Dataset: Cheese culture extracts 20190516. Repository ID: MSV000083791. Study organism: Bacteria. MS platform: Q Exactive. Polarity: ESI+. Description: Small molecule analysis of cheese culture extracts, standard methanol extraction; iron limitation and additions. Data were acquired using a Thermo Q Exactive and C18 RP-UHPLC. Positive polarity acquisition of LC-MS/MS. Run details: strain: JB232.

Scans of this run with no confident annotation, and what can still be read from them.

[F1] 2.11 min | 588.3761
86.0966 (100, C5H12N+), 70.0655 (74, C4H8N+), 245.1287 (48, C14H17N2O2+), 217.1338 (41, C13H17N2O+), 183.1494 (33, C10H19N2O+), 211.1443 (31, C11H19N2O2+), 120.0808 (25, C8H10N+), 358.2128 (23, C20H28N3O3+), 199.1807 (11, C11H23N2O+), 231.1706 (9, C11H23N2O3+), 324.2285 (8, C17H30N3O3+), 471.2971 (7, C26H39N4O4+), 443.3015 (7, C25H39N4O3+), 227.1758 (7, C12H23N2O2+), 588.3760 (6, C31H50N5O6+ precursor), 246.1318 (4), 441.3083 (4), 69.0703 (3), 359.2163 (3), 218.1375 (2), 340.2027 (2), 87.0999 (2)
Annotation?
Tentatively CCC(C)C(NC(=O)C1CCCN1C(=O)C(N)Cc1ccccc1)C(=O)NC(CC(C)C)C(=O)NC(C(=O)O)C(C)C or a related isomer (C31H49N5O6, [M+H]+). Estimated probability 0.53.
Ranked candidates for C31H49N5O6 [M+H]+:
- CCC(C)C(NC(=O)C(NC(=O)C1CCCN1C(=O)C(N)Cc1ccccc1)C(C)CC)C(=O)NC(C(=O)O)C(C)C: 0.30
- CCC(C)C(NC(=O)C1CCCN1C(=O)C(N)Cc1ccccc1)C(=O)NC(CC(C)C)C(=O)NC(C(=O)O)C(C)C: 0.08
- something else: 0.62

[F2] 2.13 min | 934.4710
70.0655 (100, C4H8N+), 183.1494 (66, C10H19N2O+), 339.2032 (32, C16H27N4O4+), 120.0809 (27, C8H10N+), 211.1442 (25), 86.0966 (19, C5H12N+), 101.0711 (18, C4H9N2O+), 219.0803 (14), 247.0749 (12), 200.1033 (11), 171.0768 (9, C7H11N2O3+), 344.1287 (8), 410.2397 (7), 84.0447 (7, C4H6NO+), 228.1715 (7, C11H22N3O2+), 347.1720 (6), 155.0818 (6, C7H11N2O2+), 172.1083 (6, C7H14N3O2+), 478.2658 (4), 242.1512 (4), 104.0532 (4, C4H10NS+), 279.1708 (4), 330.1461 (4), 72.0812 (3), 182.0928 (3), 154.0977 (3), 184.1510 (3), 231.2215 (3), 506.2972 (2), 184.7845 (2), 536.8148 (2), 132.1016 (2), 145.8598 (2), 117.8948 (2)
What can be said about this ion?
Tentatively CCC(C)C(NC(=O)C1CCCN1C(=O)C(CCSC)NC(=O)C(N)CC(=O)O)C(=O)NC(CCC(N)=O)C(=O)NC(C)C(=O)NC(Cc1ccccc1)C(=O)NC(CC(C)C)C(=O)O or a related isomer (C43H67N9O12S, [M+H]+). Estimated probability 0.50.

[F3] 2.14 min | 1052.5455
70.0655 (100, C4H8N+), 227.1030 (80, C10H15N2O4+), 217.1341 (44, C13H17N2O+), 120.0809 (42, C8H10N+), 199.1077 (38, C9H15N2O3+), 326.1719 (22), 245.1290 (21, C14H17N2O2+), 72.0812 (19, C4H10N+), 219.1494 (18, C13H19N2O+), 247.1450 (17, C14H19N2O2+), 169.0981 (15, C8H13N2O2+), 491.2505 (11), 166.0865 (10, C9H12NO2+), 141.1025 (9, C7H13N2O+), 265.1556 (7, C14H21N2O3+), 316.1649 (5), 86.0967 (5, C5H12N+), 183.1134 (4, C9H15N2O2+), 183.1501 (4), 101.0707 (3), 288.1701 (3), 541.8254 (3), 318.1823 (3), 201.1232 (3), 734.4940 (3), 285.9410 (3), 136.0756 (3), 218.1358 (3), 211.8343 (3), 339.7783 (3), 280.3380 (2), 137.8404 (2), 84.9294 (2), 71.0691 (2), 130.1364 (2)
Best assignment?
Tentatively CC(NC(=O)C(NC(=O)C(N)Cc1ccccc1)C(C)C)C(=O)N1CCCC1C(=O)NC(Cc1ccccc1)C(=O)N1CCCC1C(=O)NC(CCC(=O)O)C(=O)NC(C(=O)NC(Cc1ccccc1)C(=O)O)C(C)C or a related isomer (C55H73N9O12, [M+H]+). Estimated probability 0.64.
Ranked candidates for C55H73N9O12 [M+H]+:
- CC(NC(=O)C(NC(=O)C(N)Cc1ccccc1)C(C)C)C(=O)N1CCCC1C(=O)NC(Cc1ccccc1)C(=O)N1CCCC1C(=O)NC(CCC(=O)O)C(=O)NC(C(=O)NC(Cc1ccccc1)C(=O)O)C(C)C: 0.64
- something else: 0.36

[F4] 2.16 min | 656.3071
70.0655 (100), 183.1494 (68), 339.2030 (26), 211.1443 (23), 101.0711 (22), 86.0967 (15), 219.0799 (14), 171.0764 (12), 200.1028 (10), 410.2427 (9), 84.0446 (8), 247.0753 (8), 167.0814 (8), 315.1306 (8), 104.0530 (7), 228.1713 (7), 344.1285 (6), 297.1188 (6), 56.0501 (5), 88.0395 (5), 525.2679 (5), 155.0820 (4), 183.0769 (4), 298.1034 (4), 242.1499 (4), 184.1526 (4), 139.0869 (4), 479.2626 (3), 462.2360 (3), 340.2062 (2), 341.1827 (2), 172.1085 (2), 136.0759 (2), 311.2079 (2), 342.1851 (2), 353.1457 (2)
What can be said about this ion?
Fragments with one fitting formula: 171.0764 C7H11N2O3+, 167.0814 C8H11N2O2+, 101.0711 C4H9N2O+, 86.0967 C5H12N+, 84.0446 C4H6NO+, 70.0655 C4H8N+, 56.0501 C3H6N+. Possible markers: 86.0967 (leucine or isoleucine immonium), 70.0655 (proline immonium). Formula: undetermined. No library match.

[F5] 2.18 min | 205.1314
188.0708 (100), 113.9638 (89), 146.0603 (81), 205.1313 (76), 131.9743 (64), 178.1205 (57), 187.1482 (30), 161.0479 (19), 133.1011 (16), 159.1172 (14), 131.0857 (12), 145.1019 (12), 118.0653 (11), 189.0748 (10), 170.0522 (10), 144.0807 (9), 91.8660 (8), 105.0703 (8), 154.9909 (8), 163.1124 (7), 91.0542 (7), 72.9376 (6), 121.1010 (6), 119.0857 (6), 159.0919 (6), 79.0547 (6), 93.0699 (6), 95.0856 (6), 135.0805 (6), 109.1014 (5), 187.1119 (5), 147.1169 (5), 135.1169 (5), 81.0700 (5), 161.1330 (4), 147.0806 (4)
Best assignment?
Best ion formula, uncertain: C10H18N2NaO+. The call may need more than this one scan. Much of the strong signal is not assigned to this ion.

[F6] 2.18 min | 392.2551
120.0809 (100, C8H10N+), 86.0966 (60, C5H12N+), 233.1651 (60, C14H21N2O+), 261.1598 (19, C15H21N2O2+), 149.0237 (18, C8H5O3+), 245.1869 (9, C12H25N2O3+), 70.0656 (6, C4H8N+), 234.1683 (6), 121.0844 (6), 132.1021 (5, C6H14NO2+), 71.0860 (4, C5H11+), 150.0268 (4), 57.0705 (3), 279.1357 (3), 167.0332 (3), 187.2160 (2)
Annotation?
Tentatively Leu-Phe-Ile, CCC(C)C(NC(=O)C(Cc1ccccc1)NC(=O)C(N)CC(C)C)C(=O)O or a related isomer (C21H33N3O4, [M+H]+). Estimated probability 0.53.
Ranked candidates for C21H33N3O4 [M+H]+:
- Ile-Phe-Ile, CCC(C)C(N)C(=O)NC(Cc1ccccc1)C(=O)NC(C(=O)O)C(C)CC: 0.09
- Leu-Phe-Ile, CCC(C)C(NC(=O)C(Cc1ccccc1)NC(=O)C(N)CC(C)C)C(=O)O: 0.07
- Leu-Phe-Leu, CC(C)CC(N)C(=O)NC(Cc1ccccc1)C(=O)NC(CC(C)C)C(=O)O: 0.05
- Ile-Phe-Leu, CCC(C)C(N)C(=O)NC(Cc1ccccc1)C(=O)NC(CC(C)C)C(=O)O: 0.03
- something else: 0.76

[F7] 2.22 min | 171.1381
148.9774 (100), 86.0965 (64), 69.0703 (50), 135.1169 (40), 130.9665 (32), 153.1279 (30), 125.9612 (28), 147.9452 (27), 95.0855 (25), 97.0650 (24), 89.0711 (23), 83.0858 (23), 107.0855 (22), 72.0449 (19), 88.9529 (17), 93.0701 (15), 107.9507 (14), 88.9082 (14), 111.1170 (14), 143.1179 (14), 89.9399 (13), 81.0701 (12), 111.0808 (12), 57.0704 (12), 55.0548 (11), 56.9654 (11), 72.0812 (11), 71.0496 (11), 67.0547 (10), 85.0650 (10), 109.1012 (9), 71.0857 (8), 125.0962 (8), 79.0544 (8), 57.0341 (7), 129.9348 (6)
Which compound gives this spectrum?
Neutral losses: H2O to 153.1279, 2 H2O to 135.1169, C2H4O2 to 111.1170. Fragments with one fitting formula: 153.1279 C10H17O+, 143.1179 C7H15N2O+, 125.0962 C8H13O+, 111.1170 C8H15+, 111.0808 C7H11O+, 109.1012 C8H13+, 97.0650 C6H9O+, 95.0855 C7H11+, 85.0650 C5H9O+, 83.0858 C6H11+, 81.0701 C6H9+, 71.0857 C5H11+, 71.0496 C4H7O+, 69.0703 C5H9+, 67.0547 C5H7+, 57.0704 C4H9+, 57.0341 C3H5O+, 55.0548 C4H7+. Formula: undetermined. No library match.

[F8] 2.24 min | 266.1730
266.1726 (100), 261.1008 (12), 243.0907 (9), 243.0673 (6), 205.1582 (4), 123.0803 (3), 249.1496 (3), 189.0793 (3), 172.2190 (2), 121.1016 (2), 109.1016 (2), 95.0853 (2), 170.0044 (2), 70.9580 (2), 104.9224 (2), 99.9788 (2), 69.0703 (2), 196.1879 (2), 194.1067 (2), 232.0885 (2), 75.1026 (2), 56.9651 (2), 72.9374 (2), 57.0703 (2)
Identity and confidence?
Fragments with one fitting formula: 123.0803 C8H11O+, 109.1016 C8H13+, 95.0853 C7H11+, 69.0703 C5H9+, 57.0703 C4H9+. Formula: undetermined. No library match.

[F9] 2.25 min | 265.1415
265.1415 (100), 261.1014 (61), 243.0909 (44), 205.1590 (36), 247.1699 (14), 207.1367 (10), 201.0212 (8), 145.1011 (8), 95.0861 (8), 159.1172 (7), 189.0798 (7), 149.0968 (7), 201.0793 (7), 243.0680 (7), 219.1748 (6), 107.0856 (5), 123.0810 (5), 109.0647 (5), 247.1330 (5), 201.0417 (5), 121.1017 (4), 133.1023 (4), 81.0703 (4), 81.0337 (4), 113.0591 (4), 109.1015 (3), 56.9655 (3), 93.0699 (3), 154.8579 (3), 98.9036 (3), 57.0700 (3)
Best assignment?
Fragments with one fitting formula: 145.1011 C11H13+, 123.0810 C8H11O+, 121.1017 C9H13+, 109.1015 C8H13+, 109.0647 C7H9O+, 107.0856 C8H11+, 95.0861 C7H11+, 93.0699 C7H9+, 81.0703 C6H9+, 81.0337 C5H5O+, 57.0700 C4H9+. Formula: undetermined. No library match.

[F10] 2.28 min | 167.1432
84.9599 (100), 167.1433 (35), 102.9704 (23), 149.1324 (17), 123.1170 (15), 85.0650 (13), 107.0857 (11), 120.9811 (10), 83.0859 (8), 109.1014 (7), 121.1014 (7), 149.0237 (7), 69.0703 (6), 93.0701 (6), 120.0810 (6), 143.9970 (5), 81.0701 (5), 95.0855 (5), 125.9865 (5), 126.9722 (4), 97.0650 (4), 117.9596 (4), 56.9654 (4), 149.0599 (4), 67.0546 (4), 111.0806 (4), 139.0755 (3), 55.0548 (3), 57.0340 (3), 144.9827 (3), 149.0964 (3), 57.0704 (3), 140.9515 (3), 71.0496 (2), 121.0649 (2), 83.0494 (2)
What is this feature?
The ion is C11H19O+. Much of the strong signal is not assigned to this ion.

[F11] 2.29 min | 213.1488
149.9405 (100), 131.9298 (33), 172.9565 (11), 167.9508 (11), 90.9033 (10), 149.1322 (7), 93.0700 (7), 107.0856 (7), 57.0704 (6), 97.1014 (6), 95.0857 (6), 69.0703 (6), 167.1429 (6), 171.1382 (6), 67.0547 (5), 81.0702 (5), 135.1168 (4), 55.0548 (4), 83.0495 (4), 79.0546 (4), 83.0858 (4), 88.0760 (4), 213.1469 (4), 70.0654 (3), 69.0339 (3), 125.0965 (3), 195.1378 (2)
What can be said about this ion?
The ion is C12H21O3+. Much of the strong signal is not assigned to this ion.

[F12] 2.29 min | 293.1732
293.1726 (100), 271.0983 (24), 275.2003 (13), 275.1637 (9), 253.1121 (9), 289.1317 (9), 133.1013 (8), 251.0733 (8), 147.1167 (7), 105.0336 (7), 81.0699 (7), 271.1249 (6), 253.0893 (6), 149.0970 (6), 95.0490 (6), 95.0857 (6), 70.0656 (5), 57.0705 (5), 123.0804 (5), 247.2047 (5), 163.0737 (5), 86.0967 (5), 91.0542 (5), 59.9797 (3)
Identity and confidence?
Neutral losses: H2O to 275.1637. Fragments with one fitting formula: 147.1167 C11H15+, 133.1013 C10H13+, 123.0804 C8H11O+, 95.0857 C7H11+, 95.0490 C6H7O+, 91.0542 C7H7+, 86.0967 C5H12N+, 81.0699 C6H9+, 70.0656 C4H8N+. Possible markers: 91.0542 (benzyl or tropylium), 86.0967 (leucine or isoleucine immonium), 70.0656 (proline immonium). Formula: undetermined. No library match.

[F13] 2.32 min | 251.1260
251.1257 (100, C12H20NaO4+ precursor), 71.0859 (37, C5H11+), 99.0805 (36, C6H11O+), 135.1171 (28, C10H15+), 95.0856 (23, C7H11+), 67.0546 (20, C5H7+), 109.1013 (19, C8H13+), 207.1356 (18, C11H20NaO2+ loss of CO2), 107.0859 (16, C8H11+), 93.0700 (16, C7H9+), 81.0699 (14, C6H9+), 233.1179 (14), 69.0703 (13, C5H9+), 205.1220 (12), 119.0859 (12, C9H11+), 137.0958 (12, C9H13O+), 57.0703 (11, C4H9+), 131.9747 (11), 121.1009 (10, C9H13+), 85.0652 (10, C5H9O+), 133.1013 (9, C10H13+), 113.9642 (9), 233.1909 (9), 125.0957 (8, C8H13O+), 187.0060 (8), 215.1790 (8), 145.1011 (8, C11H13+), 83.0857 (8, C6H11+), 123.0809 (8, C8H11O+), 91.0546 (7, C7H7+), 97.1014 (7, C7H13+), 135.0804 (7, C9H11O+), 97.0649 (6, C6H9O+), 153.1286 (6), 173.1322 (6), 125.0585 (6)
Annotation?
Best ion formula, uncertain: C12H20NaO4+. The call may need more than this one scan. Estimated probability 0.52.

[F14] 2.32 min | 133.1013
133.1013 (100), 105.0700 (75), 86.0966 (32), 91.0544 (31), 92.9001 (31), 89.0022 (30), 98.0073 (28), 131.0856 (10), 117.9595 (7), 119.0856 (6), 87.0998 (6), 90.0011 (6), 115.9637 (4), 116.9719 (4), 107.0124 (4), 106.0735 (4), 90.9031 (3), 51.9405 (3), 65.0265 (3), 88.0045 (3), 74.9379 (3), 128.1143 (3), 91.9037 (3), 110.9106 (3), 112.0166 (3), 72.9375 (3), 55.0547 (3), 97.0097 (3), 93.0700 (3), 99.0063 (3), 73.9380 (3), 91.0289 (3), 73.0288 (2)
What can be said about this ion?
Neutral losses: C2H4 to 105.0700, C3H6 to 91.0544. Fragments with one fitting formula: 131.0856 C10H11+, 119.0856 C9H11+, 105.0700 C8H9+, 91.0544 C7H7+. Possible markers: 91.0544 (benzyl or tropylium). Formula: undetermined. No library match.

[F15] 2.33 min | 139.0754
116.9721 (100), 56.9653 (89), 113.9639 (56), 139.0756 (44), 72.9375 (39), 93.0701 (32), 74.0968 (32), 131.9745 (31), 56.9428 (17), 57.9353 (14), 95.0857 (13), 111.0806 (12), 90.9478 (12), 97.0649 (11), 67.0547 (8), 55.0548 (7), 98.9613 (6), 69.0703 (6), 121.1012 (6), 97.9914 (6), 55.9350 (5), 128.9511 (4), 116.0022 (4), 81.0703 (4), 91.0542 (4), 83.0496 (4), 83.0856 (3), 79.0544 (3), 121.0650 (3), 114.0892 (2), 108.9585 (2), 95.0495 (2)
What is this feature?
Best ion formula, uncertain: C8H11O2+. A better scan would help confirm this. Much of the strong signal is not assigned to this ion.

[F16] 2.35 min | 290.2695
290.2692 (100, C16H36NO3+ precursor), 242.2487 (49, C15H32NO+ loss of CH4O2), 203.0595 (14), 74.0605 (11, C3H8NO+), 122.0815 (9, C4H12NO3+), 273.1847 (9), 81.0704 (8, C6H9+), 56.0500 (8, C3H6N+), 121.1014 (7, C9H13+), 88.0761 (7, C4H10NO+), 268.0616 (7), 222.7649 (6), 286.9391 (6), 97.9321 (6), 193.8402 (6), 57.9097 (5)
What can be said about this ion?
Ion C16H36NO3+, likely [M+H]+ of C16H35NO3; structure open. Estimated probability 0.76.
